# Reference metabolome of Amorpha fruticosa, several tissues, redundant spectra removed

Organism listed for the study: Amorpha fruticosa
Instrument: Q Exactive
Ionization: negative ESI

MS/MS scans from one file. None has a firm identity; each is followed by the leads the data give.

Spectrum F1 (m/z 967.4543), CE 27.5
strong (>30%): 967.455 [C48H71O20- (precursor)]
medium (5-30%): 71.014 [C3H3O2-] 73.029 [C3H5O2-] 75.009 [C2H3O3-] 85.030 [C4H5O2-] 87.009 [C3H3O3-] 89.025 [C3H5O3-] 95.014 [C5H3O2-] 97.030 [C5H5O2-] 99.009 [C4H3O3-] 101.025 [C4H5O3-] 113.025 [C5H5O3-]
weak (<5%): 72.993 [C2HO3-] 83.014 [C4H3O2-] 87.045 [C4H7O2-] 131.035 [C5H7O4-] 143.035 [C6H7O4-] 597.345 [C35H49O8-]
ID: Likely formula C48H72O20 ([M-H]-, ion C48H71O20-).

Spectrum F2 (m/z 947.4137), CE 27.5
strong (>30%): 71.014 [C3H3O2-] 73.030 [C3H5O2-] 89.025 [C3H5O3-] 101.025 [C4H5O3-] 113.025 [C5H5O3-] 387.203 [C19H31O8-] 429.213 [C21H33O9-]
medium (5-30%): 83.014 [C4H3O2-] 85.030 [C4H5O2-] 95.014 [C5H3O2-] 119.035 [C4H7O4-] 143.035 [C6H7O4-] 149.046 [C5H9O5-] 161.046 [C6H9O5-] 189.129 [C13H17O-] 207.139 [C13H19O2-] 369.192 [C19H29O7-] 430.215
ID: Best ion formula, uncertain: C44H67O22-.

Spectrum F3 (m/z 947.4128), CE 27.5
strong (>30%): 369.192 [C19H29O7-] 429.213 [C21H33O9-]
medium (5-30%): 71.014 [C3H3O2-] 73.030 [C3H5O2-] 85.030 [C4H5O2-] 89.025 [C3H5O3-] 101.025 [C4H5O3-] 113.025 [C5H5O3-] 119.035 [C4H7O4-] 161.046 [C6H9O5-] 179.056 [C6H11O6-] 387.203 [C19H31O8-] 430.216
weak (<5%): 225.150 [C13H21O3-]
ID: Best ion formula, uncertain: C44H67O22-.

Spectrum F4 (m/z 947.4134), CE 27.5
strong (>30%): 71.014 [C3H3O2-] 73.030 [C3H5O2-] 89.025 [C3H5O3-] 101.025 [C4H5O3-] 113.025 [C5H5O3-] 189.129 [C13H17O-] 387.203 [C19H31O8-] 429.213 [C21H33O9-]
medium (5-30%): 83.014 [C4H3O2-] 85.030 [C4H5O2-] 95.014 [C5H3O2-] 119.035 [C4H7O4-] 143.035 [C6H7O4-] 149.045 [C5H9O5-] 161.046 [C6H9O5-] 179.056 [C6H11O6-] 369.191 [C19H29O7-] 430.218
ID: Best ion formula, uncertain: C44H67O22-.

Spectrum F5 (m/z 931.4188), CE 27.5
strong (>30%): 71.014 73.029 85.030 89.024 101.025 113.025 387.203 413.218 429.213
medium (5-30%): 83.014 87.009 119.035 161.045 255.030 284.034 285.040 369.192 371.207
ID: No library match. Formula: undetermined. By mass alone: 119.035 C4H7O4-, 113.025 C5H5O3-, 101.025 C4H5O3-, 89.024 C3H5O3-, 87.009 C3H3O3-, 85.030 C4H5O2-, 83.014 C4H3O2-, 73.029 C3H5O2-, 71.014 C3H3O2-. Possible markers: 113.025 (hexuronic acid or hexose fragment), 89.024 (lactate).

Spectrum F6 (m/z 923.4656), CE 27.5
strong (>30%): 71.014 [C3H3O2-] 85.030 [C4H5O2-] 923.466 [C47H71O18- (precursor)]
medium (5-30%): 73.030 [C3H5O2-] 75.009 [C2H3O3-] 87.009 [C3H3O3-] 89.025 [C3H5O3-] 99.009 [C4H3O3-] 101.025 [C4H5O3-] 113.025 [C5H5O3-] 131.035 [C5H7O4-] 143.035 [C6H7O4-]
weak (<5%): 72.993 [C2HO3-] 83.014 [C4H3O2-] 95.014 [C5H3O2-] 96.960 115.040 [C5H7O3-] 205.072 [C8H13O6-]
ID: Tentatively CC1OC(OC2C(OC3C(OC4CCC5(C)C(CCC6(C)C5CC=C5C7CC8(C)CC(OC8=O)C7(C)CCC56C)C4(C)CO)OC(C(=O)O)C(O)C3O)OCC(O)C2O)C(O)C(O)C1O or a related isomer (C47H72O18, [M-H]-).
Ranked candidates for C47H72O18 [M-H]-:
0.33 CC1OC(OC2C(OC3C(OC4CCC5(C)C(CCC6(C)C5CC=C5C7CC8(C)CC(OC8=O)C7(C)CCC56C)C4(C)CO)OC(C(=O)O)C(O)C3O)OCC(O)C2O)C(O)C(O)C1O
0.07 Picfeltarraenin IV, CC(C)C1=CC(=O)C(C)(C2C(O)CC3(C)C4CC=C5C(CCC(OC6OCC(O)C(OC7OC(CO)C(O)C(O)C7OC7OC(C)C(O)C(O)C7O)C6O)C5(C)C)C4(C)C(=O)CC23C)O1
0.60 something else

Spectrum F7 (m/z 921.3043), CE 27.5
strong (>30%): 284.033 [C15H8O6-•] 285.041 [C15H9O6-] 447.094 [C21H19O11-]
medium (5-30%): 286.044 448.097
weak (<5%): 73.030 [C3H5O2-] 101.025 [C4H5O3-]
ID: Best ion formula, uncertain: C43H53O22-. Likely class: Flavonoids.

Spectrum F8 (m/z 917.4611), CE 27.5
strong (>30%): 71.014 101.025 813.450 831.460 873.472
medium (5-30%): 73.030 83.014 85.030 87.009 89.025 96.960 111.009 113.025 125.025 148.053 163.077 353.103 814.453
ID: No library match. Formula: undetermined. Losses from the precursor: CO2 to 873.472, C3H2O3 to 831.460. By mass alone: 125.025 C6H5O3-, 113.025 C5H5O3-, 111.009 C5H3O3-, 101.025 C4H5O3-, 89.025 C3H5O3-, 87.009 C3H3O3-, 85.030 C4H5O2-, 83.014 C4H3O2-, 73.030 C3H5O2-, 71.014 C3H3O2-. Possible markers: 113.025 (hexuronic acid or hexose fragment), 89.025 (lactate).

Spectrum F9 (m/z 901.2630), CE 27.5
strong (>30%): 271.025 299.020 300.027 [C15H8O7-•] 901.263 [C39H49O24- (precursor)]
medium (5-30%): 151.004 243.030 [C13H7O5-] 255.030 301.035 [C15H9O7-] 446.086 [C21H18O11-•] 755.204 [C33H39O20- (loss of C6H10O4)]
ID: Tentatively CC1OC(OCC2OC(Oc3c(-c4ccc(O)c(O)c4)oc4cc(OC5OC(C)C(O)C(O)C5O)cc(O)c4c3=O)C(OC3OC(C)C(O)C(O)C3O)C(O)C2O)C(O)C(O)C1O or a related isomer (C39H50O24, [M-H]-).
Ranked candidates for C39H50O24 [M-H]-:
0.19 CC1OC(OCC2OC(Oc3c(-c4ccc(O)c(O)c4)oc4cc(OC5OC(C)C(O)C(O)C5O)cc(O)c4c3=O)C(OC3OC(C)C(O)C(O)C3O)C(O)C2O)C(O)C(O)C1O
0.03 CC1OC(OCC2OC(Oc3c(-c4ccc(O)c(O)c4)oc4c(OC5OC(C)C(O)C(O)C5O)ccc(O)c4c3=O)C(OC3OC(C)C(O)C(O)C3O)C(O)C2O)C(O)C(O)C1O
0.78 something else

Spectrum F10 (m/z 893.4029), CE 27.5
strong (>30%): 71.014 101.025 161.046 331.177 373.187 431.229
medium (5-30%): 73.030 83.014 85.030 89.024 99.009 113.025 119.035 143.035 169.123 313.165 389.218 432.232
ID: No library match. Formula: undetermined. By mass alone: 161.046 C6H9O5-, 143.035 C6H7O4-, 119.035 C4H7O4-, 113.025 C5H5O3-, 101.025 C4H5O3-, 99.009 C4H3O3-, 89.024 C3H5O3-, 85.030 C4H5O2-, 83.014 C4H3O2-, 73.030 C3H5O2-, 71.014 C3H3O2-. Possible markers: 161.046 (hexose fragment), 113.025 (hexuronic acid or hexose fragment), 89.024 (lactate).

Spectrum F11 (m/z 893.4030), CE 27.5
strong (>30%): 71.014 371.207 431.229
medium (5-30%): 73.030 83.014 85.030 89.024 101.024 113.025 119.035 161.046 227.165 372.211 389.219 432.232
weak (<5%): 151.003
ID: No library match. Formula: undetermined. By mass alone: 161.046 C6H9O5-, 119.035 C4H7O4-, 113.025 C5H5O3-, 101.024 C4H5O3-, 89.024 C3H5O3-, 85.030 C4H5O2-, 83.014 C4H3O2-, 73.030 C3H5O2-, 71.014 C3H3O2-. Possible markers: 113.025 (hexuronic acid or hexose fragment), 89.024 (lactate).

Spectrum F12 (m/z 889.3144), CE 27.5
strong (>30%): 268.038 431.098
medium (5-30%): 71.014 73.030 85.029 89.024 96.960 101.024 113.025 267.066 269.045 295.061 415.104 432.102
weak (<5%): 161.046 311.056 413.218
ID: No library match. Formula: undetermined. By mass alone: 113.025 C5H5O3-, 101.024 C4H5O3-, 89.024 C3H5O3-, 85.029 C4H5O2-, 73.030 C3H5O2-, 71.014 C3H3O2-.

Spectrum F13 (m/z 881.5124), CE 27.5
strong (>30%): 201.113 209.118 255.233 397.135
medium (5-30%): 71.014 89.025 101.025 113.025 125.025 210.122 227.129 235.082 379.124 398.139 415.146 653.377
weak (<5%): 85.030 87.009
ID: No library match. Formula: undetermined. By mass alone: 125.025 C6H5O3-, 113.025 C5H5O3-, 101.025 C4H5O3-, 89.025 C3H5O3-, 71.014 C3H3O2-. Possible markers: 89.025 (lactate).

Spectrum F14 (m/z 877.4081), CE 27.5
strong (>30%): 71.014 [C3H3O2-] 73.030 [C3H5O2-] 101.025 [C4H5O3-] 447.224 [C21H35O10-]
medium (5-30%): 83.014 [C4H3O2-] 85.030 [C4H5O2-] 89.025 [C3H5O3-] 113.025 [C5H5O3-] 119.035 [C4H7O4-] 131.035 [C5H7O4-] 143.035 [C6H7O4-] 149.045 [C5H9O5-] 161.046 [C6H9O5-] 221.066 [C8H13O7-] 387.204 405.214 [C19H33O9-] 448.227
weak (<5%): 167.108 [C10H15O2-]
ID: Best ion formula, uncertain: C41H65O20-.

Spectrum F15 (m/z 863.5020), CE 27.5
strong (>30%): 209.118 [C12H17O3-] 255.233 [C16H31O2-] 397.135 [C15H25O12-]
medium (5-30%): 71.014 [C3H3O2-] 89.025 [C3H5O3-] 101.024 [C4H5O3-] 113.025 [C5H5O3-] 125.024 [C6H5O3-] 210.122 227.129 [C12H19O4-] 379.124 [C15H23O11-] 415.145 [C15H27O13-]
weak (<5%): 83.050 [C5H7O-] 87.009 [C3H3O3-] 163.113 [C11H15O-] 235.082 [C9H15O7-] 256.237
ID: Best ion formula, uncertain: C43H75O17-.

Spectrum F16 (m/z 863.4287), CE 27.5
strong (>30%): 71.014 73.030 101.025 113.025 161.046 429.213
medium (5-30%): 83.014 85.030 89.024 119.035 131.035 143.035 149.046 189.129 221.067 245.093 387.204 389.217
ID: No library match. Formula: undetermined. By mass alone: 161.046 C6H9O5-, 149.046 C5H9O5-, 143.035 C6H7O4-, 131.035 C5H7O4-, 119.035 C4H7O4-, 113.025 C5H5O3-, 101.025 C4H5O3-, 89.024 C3H5O3-, 85.030 C4H5O2-, 83.014 C4H3O2-, 73.030 C3H5O2-, 71.014 C3H3O2-. Possible markers: 161.046 (hexose fragment), 113.025 (hexuronic acid or hexose fragment), 89.024 (lactate).

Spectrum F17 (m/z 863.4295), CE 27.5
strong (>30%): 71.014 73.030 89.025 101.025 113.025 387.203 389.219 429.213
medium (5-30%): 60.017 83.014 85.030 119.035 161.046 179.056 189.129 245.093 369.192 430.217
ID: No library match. Formula: undetermined. By mass alone: 161.046 C6H9O5-, 119.035 C4H7O4-, 113.025 C5H5O3-, 101.025 C4H5O3-, 89.025 C3H5O3-, 85.030 C4H5O2-, 83.014 C4H3O2-, 73.030 C3H5O2-, 71.014 C3H3O2-. Possible markers: 161.046 (hexose fragment), 113.025 (hexuronic acid or hexose fragment), 89.025 (lactate).

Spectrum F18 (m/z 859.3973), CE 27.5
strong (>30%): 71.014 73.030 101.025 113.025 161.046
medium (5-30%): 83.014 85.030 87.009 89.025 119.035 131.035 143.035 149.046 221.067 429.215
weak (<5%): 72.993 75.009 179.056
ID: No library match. Formula: undetermined. By mass alone: 161.046 C6H9O5-, 149.046 C5H9O5-, 143.035 C6H7O4-, 131.035 C5H7O4-, 119.035 C4H7O4-, 113.025 C5H5O3-, 101.025 C4H5O3-, 89.025 C3H5O3-, 87.009 C3H3O3-, 85.030 C4H5O2-, 83.014 C4H3O2-, 73.030 C3H5O2-, 71.014 C3H3O2-. Possible markers: 161.046 (hexose fragment), 113.025 (hexuronic acid or hexose fragment), 89.025 (lactate).

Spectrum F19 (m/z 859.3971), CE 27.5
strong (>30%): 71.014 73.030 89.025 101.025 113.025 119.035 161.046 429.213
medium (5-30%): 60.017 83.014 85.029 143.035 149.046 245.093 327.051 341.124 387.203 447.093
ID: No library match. Formula: undetermined. By mass alone: 161.046 C6H9O5-, 149.046 C5H9O5-, 119.035 C4H7O4-, 113.025 C5H5O3-, 101.025 C4H5O3-, 89.025 C3H5O3-, 85.029 C4H5O2-, 83.014 C4H3O2-, 73.030 C3H5O2-, 71.014 C3H3O2-. Possible markers: 161.046 (hexose fragment), 113.025 (hexuronic acid or hexose fragment), 89.025 (lactate).

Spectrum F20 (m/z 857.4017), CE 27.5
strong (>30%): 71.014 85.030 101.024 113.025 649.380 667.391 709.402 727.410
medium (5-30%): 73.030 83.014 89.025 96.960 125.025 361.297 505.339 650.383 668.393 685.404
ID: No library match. Formula: undetermined. By mass alone: 125.025 C6H5O3-, 113.025 C5H5O3-, 101.024 C4H5O3-, 89.025 C3H5O3-, 85.030 C4H5O2-, 83.014 C4H3O2-, 73.030 C3H5O2-, 71.014 C3H3O2-. Possible markers: 113.025 (hexuronic acid or hexose fragment).

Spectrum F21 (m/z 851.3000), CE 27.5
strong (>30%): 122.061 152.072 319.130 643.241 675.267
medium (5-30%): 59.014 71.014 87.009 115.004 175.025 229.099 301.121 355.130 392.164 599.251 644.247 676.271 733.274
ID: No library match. Formula: undetermined. Losses from the precursor: C6H8O6 to 675.267. By mass alone: 152.072 C8H10NO2-, 122.061 C7H8NO-, 115.004 C4H3O4-, 87.009 C3H3O3-, 71.014 C3H3O2-, 59.014 C2H3O2-.

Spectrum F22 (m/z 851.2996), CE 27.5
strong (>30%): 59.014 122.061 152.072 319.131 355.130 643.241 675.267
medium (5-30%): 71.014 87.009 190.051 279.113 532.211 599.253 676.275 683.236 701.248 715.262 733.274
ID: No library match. Formula: undetermined. Losses from the precursor: C6H8O6 to 675.267. By mass alone: 152.072 C8H10NO2-, 122.061 C7H8NO-, 87.009 C3H3O3-, 71.014 C3H3O2-, 59.014 C2H3O2-.

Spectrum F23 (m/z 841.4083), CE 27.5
strong (>30%): 59.014 [C2H3O2-] 71.014 [C3H3O2-] 633.385 [C32H57O12-] 651.395 [C32H59O13- (loss of C6H6O7)]
medium (5-30%): 73.030 [C3H5O2-] 83.014 [C4H3O2-] 85.030 [C4H5O2-] 89.025 [C3H5O3-] 95.014 [C5H3O2-] 96.960 101.025 [C4H5O3-] 113.025 [C5H5O3-] 125.025 [C6H5O3-] 489.341 652.394 669.408 [C32H61O14- (loss of C6H4O6)] 693.407 [C34H61O14- (loss of C4H4O6)] 711.417 [C34H63O15- (loss of C4H2O5)]
ID: Best ion formula, uncertain: C38H65O20-.

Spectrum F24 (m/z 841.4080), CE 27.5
strong (>30%): 59.014 [C2H3O2-] 71.014 [C3H3O2-] 633.385 [C32H57O12-] 651.395 [C32H59O13- (loss of C6H6O7)] 711.415
medium (5-30%): 73.030 [C3H5O2-] 85.030 [C4H5O2-] 95.014 [C5H3O2-] 101.025 [C4H5O3-] 113.025 [C5H5O3-] 125.024 [C6H5O3-] 285.040 [C15H9O6-] 489.343 [C26H49O8-] 515.080 634.390 652.400 669.406 [C32H61O14- (loss of C6H4O6)] 693.406 [C34H61O14- (loss of C4H4O6)]
ID: Best ion formula, uncertain: C38H65O20-.

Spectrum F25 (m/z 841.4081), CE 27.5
strong (>30%): 59.014 [C2H3O2-] 71.014 [C3H3O2-] 633.385 [C32H57O12-] 651.395 [C32H59O13- (loss of C6H6O7)]
medium (5-30%): 73.030 [C3H5O2-] 83.014 [C4H3O2-] 85.030 [C4H5O2-] 89.024 [C3H5O3-] 101.025 [C4H5O3-] 113.025 [C5H5O3-] 125.025 [C6H5O3-] 285.040 [C15H9O6-] 489.343 [C26H49O8-] 507.351 652.400 669.406 [C32H61O14- (loss of C6H4O6)] 693.407 [C34H61O14- (loss of C4H4O6)] 711.417 [C34H63O15- (loss of C4H2O5)]
ID: Best ion formula, uncertain: C38H65O20-.
